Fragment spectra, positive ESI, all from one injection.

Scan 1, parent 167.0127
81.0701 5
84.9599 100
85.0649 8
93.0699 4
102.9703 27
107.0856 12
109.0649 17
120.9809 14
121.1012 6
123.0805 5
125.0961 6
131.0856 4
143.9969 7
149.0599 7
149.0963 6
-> Likely calcium adduct ion: CaC5H7N2O2+. A better scan would help confirm this. Confidence 0.87. Retention time: 72 s.

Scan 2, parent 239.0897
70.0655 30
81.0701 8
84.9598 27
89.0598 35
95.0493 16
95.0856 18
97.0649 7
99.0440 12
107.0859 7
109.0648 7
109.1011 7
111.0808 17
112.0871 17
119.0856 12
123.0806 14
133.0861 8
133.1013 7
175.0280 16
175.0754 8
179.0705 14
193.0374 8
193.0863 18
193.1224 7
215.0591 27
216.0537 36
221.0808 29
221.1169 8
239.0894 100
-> Low-mass fragments fit 119.0856 C9H11+, 112.0871 C5H10N3+, 111.0808 C7H11O+, 109.1011 C8H13+, 109.0648 C7H9O+, 107.0859 C8H11+, 99.0440 C5H7O2+, 97.0649 C6H9O+, 95.0856 C7H11+, 95.0493 C6H7O+, 89.0598 C4H9O2+, 81.0701 C6H9+, 70.0655 C4H8N+. Formula: undetermined. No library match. Retention time: 73 s.

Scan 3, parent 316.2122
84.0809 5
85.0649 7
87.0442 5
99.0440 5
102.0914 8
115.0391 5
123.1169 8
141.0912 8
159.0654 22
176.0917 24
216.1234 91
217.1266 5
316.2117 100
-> Tentatively COC(=O)CCC(=O)OCCN1C(C)(C)CC(O)CC1(C)C (C16H29NO5, [M+H]+). Confidence 0.65. Retention time: 73 s.
Candidates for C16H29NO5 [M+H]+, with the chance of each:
COC(=O)CCC(=O)OCCN1C(C)(C)CC(O)CC1(C)C, p=65%
C=C(CC(=O)OC)OOCCN1C(C)(C)CC(O)CC1(C)C, p=6%
COC(=O)CCC(=O)OCCN1C(C)(C)CCC(O)C1(C)C, p=3%
none of these, p=26%
Peaks:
316.2117: C16H30NO5+ (precursor)
216.1234: C10H18NO4+
176.0917: C7H14NO4+
159.0654: C7H11O4+
141.0912: C8H13O2+
123.1169: C9H15+
115.0391: C5H7O3+
102.0914: C5H12NO+
99.0440: C5H7O2+
87.0442: C4H7O2+
85.0649: C5H9O+
84.0809: C5H10N+

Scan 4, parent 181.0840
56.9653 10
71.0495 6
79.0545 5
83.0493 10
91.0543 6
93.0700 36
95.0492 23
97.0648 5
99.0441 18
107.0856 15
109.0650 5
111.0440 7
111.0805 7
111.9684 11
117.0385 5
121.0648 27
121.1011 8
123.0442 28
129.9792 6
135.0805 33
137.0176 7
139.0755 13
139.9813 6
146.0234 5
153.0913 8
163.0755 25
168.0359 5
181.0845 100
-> Tentative composition C8H14NaO3+. The call may need more than this one scan. Confidence 0.72. Retention time: 76 s.
Peaks:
181.0845: C8H14NaO3+ (precursor)
139.0755: C8H11O2+ (H3NaO lost)
121.0648: C8H9O+ (H5NaO2 lost)
111.0805: C7H11O+ (CH3NaO2 lost)
111.0440: C6H7O2+ (C2H7NaO lost)
109.0650: C7H9O+ (CH5NaO2 lost)
107.0856: C8H11+ (H3NaO3 lost)
99.0441: C5H7O2+ (C3H7NaO lost)
97.0648: C6H9O+ (C2H5NaO2 lost)
95.0492: C6H7O+ (C2H7NaO2 lost)
93.0700: C7H9+ (CH5NaO3 lost)
91.0543: C7H7+ (CH7NaO3 lost)
83.0493: C5H7O+ (C3H7NaO2 lost)
79.0545: C6H7+
71.0495: C4H7O+

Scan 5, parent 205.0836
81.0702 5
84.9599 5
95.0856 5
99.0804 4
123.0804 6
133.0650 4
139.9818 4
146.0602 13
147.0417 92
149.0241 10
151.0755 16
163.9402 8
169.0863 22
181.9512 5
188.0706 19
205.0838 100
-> Tentative composition C10H14NaO3+. Confidence 0.78. Retention time: 77 s.
Peaks:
205.0838: C10H14NaO3+ (precursor)
169.0863: C9H13O3+ (CHNa lost)
151.0755: C9H11O2+ (CH3NaO lost)
147.0417: C7H8NaO2+ (C3H6O lost)
133.0650: C9H9O+ (CH5NaO2 lost)
99.0804: C6H11O+
95.0856: C7H11+
81.0702: C6H9+

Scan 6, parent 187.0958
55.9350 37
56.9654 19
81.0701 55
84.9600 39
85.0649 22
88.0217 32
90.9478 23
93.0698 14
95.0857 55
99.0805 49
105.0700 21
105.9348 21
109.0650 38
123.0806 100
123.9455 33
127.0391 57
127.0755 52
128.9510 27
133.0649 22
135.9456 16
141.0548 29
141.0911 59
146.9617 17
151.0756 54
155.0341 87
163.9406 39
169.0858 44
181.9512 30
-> C9H15O4+; most likely C9H14O4 as [M+H]+. No structure assigned. Confidence 0.88. Retention time: 78 s.
Peaks:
169.0858: C9H13O3+ (H2O lost)
151.0756: C9H11O2+ (2 H2O lost)
141.0911: C8H13O2+ (CH2O2 lost)
141.0548: C7H9O3+ (C2H6O lost)
133.0649: C9H9O+ (3 H2O lost)
127.0755: C7H11O2+ (C2H4O2 lost)
127.0391: C6H7O3+ (C3H8O lost)
109.0650: C7H9O+ (C2H6O3 lost)
105.0700: C8H9+ (CH6O4 lost)
99.0805: C6H11O+ (C3H4O3 lost)
95.0857: C7H11+ (C2H4O4 lost)
93.0698: C7H9+ (C2H6O4 lost)
85.0649: C5H9O+
81.0701: C6H9+

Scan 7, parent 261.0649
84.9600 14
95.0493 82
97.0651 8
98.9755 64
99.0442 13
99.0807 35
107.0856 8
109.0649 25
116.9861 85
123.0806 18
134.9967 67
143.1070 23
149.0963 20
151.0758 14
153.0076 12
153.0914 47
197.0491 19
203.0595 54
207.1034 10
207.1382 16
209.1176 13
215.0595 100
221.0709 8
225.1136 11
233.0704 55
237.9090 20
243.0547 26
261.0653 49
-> Likely calcium adduct ion: CaC9H17O6+. Confidence 0.55. Retention time: 80 s.

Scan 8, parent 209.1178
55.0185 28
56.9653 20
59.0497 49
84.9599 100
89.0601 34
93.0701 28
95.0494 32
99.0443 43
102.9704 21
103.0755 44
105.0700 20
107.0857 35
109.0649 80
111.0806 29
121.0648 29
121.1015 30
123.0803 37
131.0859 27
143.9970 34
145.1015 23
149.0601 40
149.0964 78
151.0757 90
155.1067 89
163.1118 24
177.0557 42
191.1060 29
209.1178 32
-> Ion formula C12H17O3+; adduct and structure open. Confidence 1.00. Retention time: 81 s.
Peaks:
209.1178: C12H17O3+ (precursor)
191.1060: C12H15O2+ (H2O lost)
163.1118: C11H15O+ (CH2O2 lost)
155.1067: C9H15O2+ (C3H2O lost)
151.0757: C9H11O2+ (C3H6O lost)
149.0964: C10H13O+ (C2H4O2 lost)
149.0601: C9H9O2+ (C3H8O lost)
145.1015: C11H13+ (CH2O2 + H2O lost)
131.0859: C10H11+ (C2H6O3 lost)
121.0648: C8H9O+ (C4H8O2 lost)
111.0806: C7H11O+ (C5H6O2 lost)
109.0649: C7H9O+
107.0857: C8H11+
105.0700: C8H9+
103.0755: C5H11O2+
99.0443: C5H7O2+
95.0494: C6H7O+
93.0701: C7H9+
59.0497: C3H7O+
55.0185: C3H3O+

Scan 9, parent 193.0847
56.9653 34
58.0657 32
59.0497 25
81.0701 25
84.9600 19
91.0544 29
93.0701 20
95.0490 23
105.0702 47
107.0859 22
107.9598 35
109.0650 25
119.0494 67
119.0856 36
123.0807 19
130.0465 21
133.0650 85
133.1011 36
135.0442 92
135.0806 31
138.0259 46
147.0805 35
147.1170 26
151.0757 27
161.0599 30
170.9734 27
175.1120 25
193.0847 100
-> Neutral losses: CH2O2 to 147.0805, C2H2O3 to 119.0856. Low-mass fragments fit 119.0856 C9H11+, 109.0650 C7H9O+, 107.0859 C8H11+, 105.0702 C8H9+, 93.0701 C7H9+, 91.0544 C7H7+, 81.0701 C6H9+, 59.0497 C3H7O+, 58.0657 C3H8N+. Formula: undetermined. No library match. Retention time: 82 s.

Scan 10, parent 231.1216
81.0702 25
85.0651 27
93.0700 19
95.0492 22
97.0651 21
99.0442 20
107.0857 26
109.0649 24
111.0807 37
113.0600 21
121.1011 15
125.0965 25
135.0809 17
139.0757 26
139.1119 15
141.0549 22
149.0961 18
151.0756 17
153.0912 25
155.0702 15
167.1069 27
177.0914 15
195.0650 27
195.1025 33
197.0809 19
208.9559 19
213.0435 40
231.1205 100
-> Neutral losses: CH2O2 + H2O to 167.1069. Low-mass fragments fit 141.0549 C7H9O3+, 139.1119 C9H15O+, 113.0600 C6H9O2+, 111.0807 C7H11O+, 109.0649 C7H9O+, 107.0857 C8H11+, 99.0442 C5H7O2+, 97.0651 C6H9O+, 95.0492 C6H7O+, 93.0700 C7H9+, 85.0651 C5H9O+, 81.0702 C6H9+. Formula: undetermined. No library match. Retention time: 82 s.

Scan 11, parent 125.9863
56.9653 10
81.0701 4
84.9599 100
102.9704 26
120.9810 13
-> Likely calcium adduct ion: CaC3H4NO2+. Confidence 0.65. Retention time: 83 s.

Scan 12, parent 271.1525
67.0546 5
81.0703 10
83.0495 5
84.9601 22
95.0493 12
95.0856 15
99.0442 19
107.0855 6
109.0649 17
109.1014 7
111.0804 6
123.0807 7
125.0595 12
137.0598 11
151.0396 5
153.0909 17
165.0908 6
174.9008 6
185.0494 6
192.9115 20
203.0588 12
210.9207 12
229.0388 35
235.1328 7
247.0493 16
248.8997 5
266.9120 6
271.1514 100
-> Tentative composition C12H24NaO5+. Confidence 0.56. Retention time: 84 s.
Peaks:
271.1514: C12H24NaO5+ (precursor)
165.0908: C10H13O2+
153.0909: C9H13O2+
137.0598: C8H9O2+
125.0595: C7H9O2+
111.0804: C7H11O+
109.1014: C8H13+
109.0649: C7H9O+
107.0855: C8H11+
99.0442: C5H7O2+
95.0856: C7H11+
95.0493: C6H7O+
83.0495: C5H7O+
81.0703: C6H9+
67.0546: C5H7+

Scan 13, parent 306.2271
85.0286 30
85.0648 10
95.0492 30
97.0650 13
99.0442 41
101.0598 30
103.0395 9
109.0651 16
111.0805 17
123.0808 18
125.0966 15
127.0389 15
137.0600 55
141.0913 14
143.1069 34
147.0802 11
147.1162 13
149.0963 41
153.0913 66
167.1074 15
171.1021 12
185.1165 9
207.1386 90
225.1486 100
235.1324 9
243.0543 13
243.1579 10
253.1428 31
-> C15H32NO5+; most likely C15H28O5 as [M+NH4]+. No structure assigned. A better scan would help confirm this. Confidence 0.80. Retention time: 85 s.
Peaks:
225.1486: C13H21O3+ (C2H11NO2 lost)
207.1386: C13H19O2+ (C2H13NO3 lost)
167.1074: C10H15O2+
153.0913: C9H13O2+
149.0963: C10H13O+
147.1162: C11H15+
147.0802: C10H11O+
143.1069: C8H15O2+
141.0913: C8H13O2+
137.0600: C8H9O2+
127.0389: C6H7O3+
111.0805: C7H11O+
109.0651: C7H9O+
103.0395: C4H7O3+
101.0598: C5H9O2+
99.0442: C5H7O2+
97.0650: C6H9O+
95.0492: C6H7O+
85.0648: C5H9O+
85.0286: C4H5O2+

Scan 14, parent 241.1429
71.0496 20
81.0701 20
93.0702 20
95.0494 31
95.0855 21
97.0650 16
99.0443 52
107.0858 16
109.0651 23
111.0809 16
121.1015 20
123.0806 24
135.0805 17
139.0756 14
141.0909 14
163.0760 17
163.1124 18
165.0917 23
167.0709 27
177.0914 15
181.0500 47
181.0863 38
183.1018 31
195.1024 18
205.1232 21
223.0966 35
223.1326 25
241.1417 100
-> Neutral losses: H2O to 223.1326, 2 H2O to 205.1232, C2H6O to 195.1024, C6H10O4 to 95.0855. Low-mass fragments fit 167.0709 C9H11O3+, 165.0917 C10H13O2+, 163.1124 C11H15O+, 111.0809 C7H11O+, 109.0651 C7H9O+, 107.0858 C8H11+, 99.0443 C5H7O2+, 97.0650 C6H9O+, 95.0855 C7H11+, 95.0494 C6H7O+, 93.0702 C7H9+, 81.0701 C6H9+, 71.0496 C4H7O+. Formula: undetermined. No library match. Retention time: 85 s.

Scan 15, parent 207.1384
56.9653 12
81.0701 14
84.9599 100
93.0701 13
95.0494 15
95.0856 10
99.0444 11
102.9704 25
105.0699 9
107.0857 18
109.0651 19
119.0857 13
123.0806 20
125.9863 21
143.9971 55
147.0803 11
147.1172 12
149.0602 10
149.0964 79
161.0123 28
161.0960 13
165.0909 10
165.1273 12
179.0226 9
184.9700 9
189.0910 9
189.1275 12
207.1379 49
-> Ion formula C13H19O2+; adduct and structure open. Confidence 1.00. Retention time: 86 s.
Peaks:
207.1379: C13H19O2+ (precursor)
189.1275: C13H17O+ (H2O lost)
165.1273: C11H17O+ (C2H2O lost)
165.0909: C10H13O2+ (C3H6 lost)
161.0960: C11H13O+ (C2H6O lost)
149.0964: C10H13O+ (C3H6O lost)
149.0602: C9H9O2+ (C4H10 lost)
147.1172: C11H15+ (C2H4O2 lost)
147.0803: C10H11O+ (C3H8O lost)
119.0857: C9H11+ (C4H8O2 lost)
109.0651: C7H9O+ (C6H10O lost)
107.0857: C8H11+
105.0699: C8H9+
99.0444: C5H7O2+
95.0856: C7H11+
95.0494: C6H7O+
93.0701: C7H9+
81.0701: C6H9+

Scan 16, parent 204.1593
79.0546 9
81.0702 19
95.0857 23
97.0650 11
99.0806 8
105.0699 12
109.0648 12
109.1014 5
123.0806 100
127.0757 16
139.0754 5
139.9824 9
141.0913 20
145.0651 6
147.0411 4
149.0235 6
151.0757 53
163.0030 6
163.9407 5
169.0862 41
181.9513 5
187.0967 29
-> C10H22NO3+; most likely C10H18O3 as [M+NH4]+. No structure assigned. Confidence 0.78. Retention time: 87 s.
Peaks:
141.0913: C8H13O2+ (C2H9NO lost)
127.0757: C7H11O2+ (C3H11NO lost)
109.1014: C8H13+ (C2H9NO3 lost)
109.0648: C7H9O+ (C3H13NO2 lost)
105.0699: C8H9+ (C2H13NO3 lost)
99.0806: C6H11O+
97.0650: C6H9O+
95.0857: C7H11+
81.0702: C6H9+
79.0546: C6H7+

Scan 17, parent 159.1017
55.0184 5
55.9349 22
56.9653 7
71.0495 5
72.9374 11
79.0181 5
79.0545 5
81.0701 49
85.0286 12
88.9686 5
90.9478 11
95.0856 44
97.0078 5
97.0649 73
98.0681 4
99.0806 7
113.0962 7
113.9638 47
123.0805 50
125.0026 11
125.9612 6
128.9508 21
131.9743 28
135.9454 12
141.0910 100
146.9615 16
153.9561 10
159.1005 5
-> C8H15O3+; most likely C8H14O3 as [M+H]+. No structure assigned. Confidence 0.89. Retention time: 88 s.
Peaks:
159.1005: C8H15O3+ (precursor)
141.0910: C8H13O2+ (H2O lost)
113.0962: C7H13O+ (CH2O2 lost)
99.0806: C6H11O+ (C2H4O2 lost)
97.0649: C6H9O+ (C2H6O2 lost)
95.0856: C7H11+ (CH2O2 + H2O lost)
85.0286: C4H5O2+ (C4H10O lost)
81.0701: C6H9+ (C2H6O3 lost)
79.0545: C6H7+ (C2H8O3 lost)
79.0181: C5H3O+ (C3H12O2 lost)
71.0495: C4H7O+ (C4H8O2 lost)
55.0184: C3H3O+

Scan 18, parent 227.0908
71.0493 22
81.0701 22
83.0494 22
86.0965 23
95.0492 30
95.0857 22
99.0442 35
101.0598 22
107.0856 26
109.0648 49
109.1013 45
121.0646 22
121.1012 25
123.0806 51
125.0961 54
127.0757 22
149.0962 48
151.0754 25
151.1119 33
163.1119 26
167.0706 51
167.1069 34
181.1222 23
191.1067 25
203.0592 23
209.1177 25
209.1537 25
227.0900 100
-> Neutral losses: C2H4O2 to 167.0706, C5H8O4 to 95.0492. Low-mass fragments fit 151.1119 C10H15O+, 149.0962 C10H13O+, 127.0757 C7H11O2+, 109.1013 C8H13+, 109.0648 C7H9O+, 107.0856 C8H11+, 101.0598 C5H9O2+, 99.0442 C5H7O2+, 95.0857 C7H11+, 95.0492 C6H7O+, 83.0494 C5H7O+, 81.0701 C6H9+, 71.0493 C4H7O+. Formula: undetermined. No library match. Retention time: 89 s.

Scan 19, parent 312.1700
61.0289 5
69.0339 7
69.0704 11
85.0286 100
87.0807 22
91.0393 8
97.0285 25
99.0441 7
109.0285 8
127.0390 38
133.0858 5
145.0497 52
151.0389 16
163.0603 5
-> Low-mass fragments fit 109.0285 C6H5O2+, 99.0441 C5H7O2+, 97.0285 C5H5O2+, 91.0393 C3H7O3+, 87.0807 C5H11O+, 85.0286 C4H5O2+, 69.0704 C5H9+, 69.0339 C4H5O+, 61.0289 C2H5O2+. Formula: undetermined. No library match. Retention time: 89 s.

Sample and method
Organism or sample type: Homo sapiens
Instrument: Q Exactive
Sample: material: nasal cavity; clinical group: healthy; extract: ethanol-water (9:1); method: C18 positive ESI, Q Exactive
Data set: Amerindians UrbanizationGradient
Keywords: feces, urine, skin, urban
